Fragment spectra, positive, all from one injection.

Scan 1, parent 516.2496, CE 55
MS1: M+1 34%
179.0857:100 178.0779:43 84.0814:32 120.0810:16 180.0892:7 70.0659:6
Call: [M+H]+ of C30H33N3O5; a weak lead is CNCCCC(NC(=O)C(Cc1ccccc1)NC(=O)OCC1c2ccccc2-c2ccccc21)C(=O)O or something close to it. Estimated probability 0.52. Retention time: 6.4 min.
Assigned peaks: 179.0857 = C14H11+ | 178.0779 = C14H10+• | 120.0810 = C8H10N+ | 84.0814 = C5H10N+ | 70.0659 = C4H8N+

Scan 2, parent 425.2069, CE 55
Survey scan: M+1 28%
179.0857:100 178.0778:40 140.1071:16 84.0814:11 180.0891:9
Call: [M+H]+ of C24H28N2O5; a weak lead is CC(=O)N(C)CCCCC(NC(=O)OCC1c2ccccc2-c2ccccc21)C(=O)O or something close to it. Estimated probability 0.51. Retention time: 6.4 min.
Assigned peaks: 179.0857 = C14H11+ | 178.0778 = C14H10+• | 140.1071 = C8H14NO+ | 84.0814 = C5H10N+

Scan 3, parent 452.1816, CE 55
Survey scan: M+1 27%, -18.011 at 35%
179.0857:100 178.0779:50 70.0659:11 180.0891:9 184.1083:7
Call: Best ion formula, uncertain: C24H26N3O6+. Estimated probability 0.66. Retention time: 6.4 min.
Assigned peaks: 184.1083 = C8H14N3O2+ | 179.0857 = C14H11+ | 178.0779 = C14H10+• | 70.0659 = C4H8N+

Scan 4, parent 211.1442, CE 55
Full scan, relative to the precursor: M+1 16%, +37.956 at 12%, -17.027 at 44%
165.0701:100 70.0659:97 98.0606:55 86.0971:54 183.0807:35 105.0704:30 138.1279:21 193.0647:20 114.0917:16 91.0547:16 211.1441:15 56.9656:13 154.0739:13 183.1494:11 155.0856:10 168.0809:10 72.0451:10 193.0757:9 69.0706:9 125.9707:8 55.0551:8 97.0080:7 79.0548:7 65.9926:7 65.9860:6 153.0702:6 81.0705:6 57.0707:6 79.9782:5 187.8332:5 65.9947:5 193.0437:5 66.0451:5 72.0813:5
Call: Composition C11H19N2O2+; not identified further. Class: Carboxylic acids and derivatives. Estimated probability 1.00. Retention time: 6.4 min.
Assigned peaks: 211.1441 = C11H19N2O2+ (precursor) | 183.1494 = C10H19N2O+ | 154.0739 = C7H10N2O2+• | 138.1279 = C9H16N+ | 114.0917 = C6H12NO+ | 105.0704 = C8H9+ | 98.0606 = C5H8NO+ | 91.0547 = C7H7+ | 86.0971 = C5H12N+ | 81.0705 = C6H9+ | 79.0548 = C6H7+ | 72.0813 = C4H10N+ | 72.0451 = C3H6NO+ | 70.0659 = C4H8N+ | 69.0706 = C5H9+ | 57.0707 = C4H9+ | 55.0551 = C4H7+

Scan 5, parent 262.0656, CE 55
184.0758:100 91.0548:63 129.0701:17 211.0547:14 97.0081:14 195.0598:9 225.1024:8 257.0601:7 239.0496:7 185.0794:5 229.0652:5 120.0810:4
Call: Low-mass fragments fit 129.0701 C10H9+, 91.0548 C7H7+. The spectrum may be mixed. Retention time: 6.4 min.

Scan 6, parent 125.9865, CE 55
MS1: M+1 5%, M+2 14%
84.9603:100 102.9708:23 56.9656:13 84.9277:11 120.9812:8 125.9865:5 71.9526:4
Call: Likely calcium adduct ion: CaC3H4NO2+. Estimated probability 0.65. Retention time: 6.4 min.

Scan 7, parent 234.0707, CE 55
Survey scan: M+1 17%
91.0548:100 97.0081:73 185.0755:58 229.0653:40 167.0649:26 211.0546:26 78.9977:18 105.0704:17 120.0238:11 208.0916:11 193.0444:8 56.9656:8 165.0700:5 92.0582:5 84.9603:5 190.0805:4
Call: Low-mass fragments fit 105.0704 C8H9+, 91.0548 C7H7+. Retention time: 6.4 min.

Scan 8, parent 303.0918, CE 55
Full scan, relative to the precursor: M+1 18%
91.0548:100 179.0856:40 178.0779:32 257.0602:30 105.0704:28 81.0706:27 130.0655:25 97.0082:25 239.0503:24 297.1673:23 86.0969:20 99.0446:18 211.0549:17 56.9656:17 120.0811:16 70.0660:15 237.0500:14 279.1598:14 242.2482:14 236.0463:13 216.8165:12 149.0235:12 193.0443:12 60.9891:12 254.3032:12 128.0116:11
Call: Low-mass fragments fit 130.0655 C9H8N+, 120.0811 C8H10N+, 105.0704 C8H9+, 99.0446 C5H7O2+, 91.0548 C7H7+, 86.0969 C5H12N+, 81.0706 C6H9+. Retention time: 6.4 min.

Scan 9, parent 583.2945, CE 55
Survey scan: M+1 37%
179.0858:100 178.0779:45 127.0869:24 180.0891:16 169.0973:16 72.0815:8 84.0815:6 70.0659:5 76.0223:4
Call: Low-mass fragments fit 169.0973 C8H13N2O2+, 127.0869 C6H11N2O+, 84.0815 C5H10N+, 72.0815 C4H10N+. Retention time: 6.4 min.

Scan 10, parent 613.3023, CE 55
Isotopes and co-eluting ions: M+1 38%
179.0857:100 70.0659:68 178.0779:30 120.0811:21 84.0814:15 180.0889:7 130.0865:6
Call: Best ion formula, uncertain: C35H41N4O6+. Estimated probability 0.83. Retention time: 6.5 min.
Assigned peaks: 179.0857 = C14H11+ | 178.0779 = C14H10+• | 130.0865 = C6H12NO2+ | 120.0811 = C8H10N+ | 84.0814 = C5H10N+ | 70.0659 = C4H8N+

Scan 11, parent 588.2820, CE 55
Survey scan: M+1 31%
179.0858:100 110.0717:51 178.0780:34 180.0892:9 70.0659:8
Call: Best ion formula, uncertain: C32H38N5O6+. Estimated probability 0.79. Retention time: 6.5 min.
Assigned peaks: 179.0858 = C14H11+ | 178.0780 = C14H10+• | 110.0717 = C5H8N3+ | 70.0659 = C4H8N+

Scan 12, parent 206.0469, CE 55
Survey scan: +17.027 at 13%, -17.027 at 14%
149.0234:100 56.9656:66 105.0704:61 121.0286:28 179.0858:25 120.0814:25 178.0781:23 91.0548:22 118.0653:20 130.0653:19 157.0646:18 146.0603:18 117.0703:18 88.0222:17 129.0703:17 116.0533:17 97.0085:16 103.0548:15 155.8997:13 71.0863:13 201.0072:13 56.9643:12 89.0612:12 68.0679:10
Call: Low-mass fragments fit 149.0234 C8H5O3+, 130.0653 C9H8N+, 129.0703 C10H9+, 118.0653 C8H8N+, 117.0703 C9H9+, 103.0548 C8H7+, 91.0548 C7H7+. Retention time: 6.5 min.

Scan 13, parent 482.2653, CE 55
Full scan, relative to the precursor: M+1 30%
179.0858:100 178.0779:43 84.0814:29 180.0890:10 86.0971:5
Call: Best ion formula, uncertain: C27H36N3O5+. Estimated probability 0.85. Retention time: 6.5 min.
Assigned peaks: 179.0858 = C14H11+ | 178.0779 = C14H10+• | 86.0971 = C5H12N+ | 84.0814 = C5H10N+

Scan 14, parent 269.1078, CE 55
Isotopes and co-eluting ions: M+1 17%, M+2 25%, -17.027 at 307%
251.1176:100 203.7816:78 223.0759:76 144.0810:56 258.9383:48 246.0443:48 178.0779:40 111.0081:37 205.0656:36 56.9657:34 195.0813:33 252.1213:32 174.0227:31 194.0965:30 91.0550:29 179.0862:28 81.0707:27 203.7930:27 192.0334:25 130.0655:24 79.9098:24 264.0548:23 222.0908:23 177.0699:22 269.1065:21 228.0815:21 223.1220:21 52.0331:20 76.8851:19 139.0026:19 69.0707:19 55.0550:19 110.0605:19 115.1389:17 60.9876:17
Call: Low-mass fragments fit 144.0810 C10H10N+, 130.0655 C9H8N+, 110.0605 C6H8NO+, 91.0550 C7H7+. Retention time: 6.5 min.

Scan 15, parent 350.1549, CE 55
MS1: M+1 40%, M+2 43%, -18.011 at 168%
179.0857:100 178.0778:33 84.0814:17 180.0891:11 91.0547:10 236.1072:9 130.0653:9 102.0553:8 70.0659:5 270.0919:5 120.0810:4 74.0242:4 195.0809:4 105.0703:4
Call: Formula candidates: C25H20NO+ (73% of fragment height). Low-mass fragments fit 130.0653 C9H8N+, 102.0553 C4H8NO2+, 91.0547 C7H7+, 84.0814 C5H10N+. Retention time: 6.5 min.

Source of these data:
Organism or sample type: Bacteroides thetaiotaomicron
MS platform: Thermo Q-Exactive HF
Study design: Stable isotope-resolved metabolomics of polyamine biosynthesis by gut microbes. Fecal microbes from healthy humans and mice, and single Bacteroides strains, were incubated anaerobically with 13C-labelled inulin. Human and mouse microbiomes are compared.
Treatment: 13C-labelled inulin tracer
Material: microbial cells
Strain: ATCC 29148
Method: Fmoc-derivatization-LC-HRMS
Time: 24 h
Dataset: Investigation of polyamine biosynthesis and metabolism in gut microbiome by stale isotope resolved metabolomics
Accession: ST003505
